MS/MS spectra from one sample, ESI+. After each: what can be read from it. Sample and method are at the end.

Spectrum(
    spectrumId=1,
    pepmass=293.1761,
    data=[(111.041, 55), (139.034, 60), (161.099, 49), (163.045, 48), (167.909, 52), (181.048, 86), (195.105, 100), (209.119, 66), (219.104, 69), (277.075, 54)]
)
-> Ion formula probably C17H25O4+. This scan alone may not settle the call. Much of the strong signal is not assigned to this ion. It comes off at 6.0 min.

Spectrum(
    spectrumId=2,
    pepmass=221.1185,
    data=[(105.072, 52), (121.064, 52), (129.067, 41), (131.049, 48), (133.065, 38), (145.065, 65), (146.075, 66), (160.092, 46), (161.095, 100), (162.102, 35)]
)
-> Ion formula probably C13H17O3+. Much of the strong signal is not assigned to this ion. It comes off at 6.0 min.

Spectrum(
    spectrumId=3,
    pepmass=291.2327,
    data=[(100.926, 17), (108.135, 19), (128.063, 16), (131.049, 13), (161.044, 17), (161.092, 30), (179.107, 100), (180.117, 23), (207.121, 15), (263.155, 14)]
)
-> Ion formula probably C19H31O2+. Much of the strong signal is not assigned to this ion. It comes off at 6.7 min.

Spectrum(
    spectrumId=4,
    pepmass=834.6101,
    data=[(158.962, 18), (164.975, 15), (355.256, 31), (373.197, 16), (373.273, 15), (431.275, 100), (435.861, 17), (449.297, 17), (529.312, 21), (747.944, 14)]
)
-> Ion formula probably C48H84NO10+. This ion alone may not settle the call. It comes off at 4.8 min.

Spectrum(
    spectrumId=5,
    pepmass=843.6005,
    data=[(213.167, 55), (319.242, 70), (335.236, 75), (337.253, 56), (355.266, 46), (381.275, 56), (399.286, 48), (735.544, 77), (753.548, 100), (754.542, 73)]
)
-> Ion formula probably C50H83O10+. (p = 0.58). It comes off at 6.5 min.
Peak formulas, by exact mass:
  319.242 = C24H31+
  335.236 = C24H31O+
  337.253 = C24H33O+
  355.266 = C24H35O2+
  381.275 = C26H37O2+
  399.286 = C26H39O3+
  735.544 = C43H75O9+
Structure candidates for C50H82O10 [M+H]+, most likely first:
  0.14 CC(CCC(=O)OCCOC(=O)CCC(C)C1CCC2C3C(O)CC4CC(O)CCC4(C)C3CC(O)C12C)C1CCC2C3C(O)CC4CC(O)CCC4(C)C3CC(O)C12C
  0.86 other

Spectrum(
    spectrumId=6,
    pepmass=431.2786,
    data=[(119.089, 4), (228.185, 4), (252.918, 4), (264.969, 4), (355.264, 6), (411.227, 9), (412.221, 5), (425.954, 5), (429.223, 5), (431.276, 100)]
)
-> The ion is C24H40NaO5+. This ion alone may not settle the call. It comes off at 4.7 min.

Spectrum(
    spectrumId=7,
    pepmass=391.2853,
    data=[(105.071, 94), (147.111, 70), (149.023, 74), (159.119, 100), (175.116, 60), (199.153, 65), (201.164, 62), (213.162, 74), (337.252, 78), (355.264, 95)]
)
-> The ion is C24H39O4+. Much of the strong signal is not assigned to this ion. It comes off at 4.8 min.

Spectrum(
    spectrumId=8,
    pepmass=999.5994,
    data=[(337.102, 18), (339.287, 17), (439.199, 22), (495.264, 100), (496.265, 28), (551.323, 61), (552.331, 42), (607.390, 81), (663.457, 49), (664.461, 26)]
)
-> C58H90NaO8P2+; most likely C29H45O4P as [2M+Na]+. No structure assigned. Likely class: Organic phosphoric acids and derivatives. This ion alone may not settle the call. (p = 0.89). It comes off at 8.1 min.

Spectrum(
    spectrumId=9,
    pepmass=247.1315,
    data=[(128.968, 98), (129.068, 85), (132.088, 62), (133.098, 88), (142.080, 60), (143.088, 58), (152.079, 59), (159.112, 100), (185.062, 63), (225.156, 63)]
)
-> Ion formula probably C13H20NaO3+. This ion alone may not settle the call. Much of the strong signal is not assigned to this ion. It comes off at 4.7 min.

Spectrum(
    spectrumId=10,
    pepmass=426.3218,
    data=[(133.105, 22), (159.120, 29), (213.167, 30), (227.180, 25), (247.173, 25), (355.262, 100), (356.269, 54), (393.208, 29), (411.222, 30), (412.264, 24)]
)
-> [M+NH4]+ of C24H40O5; probably cholic acid, CC(CCC(=O)O)C1CCC2C3C(O)CC4CC(O)CCC4(C)C3CC(O)C12C or a near isomer. Much of the strong signal is not assigned to this ion. It comes off at 4.7 min.

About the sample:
Acquired on: maXis
This injection: extract: methanol; run type: standard; dose: 10 µM
Dataset: NIH Pharmacologically Active Library
Repository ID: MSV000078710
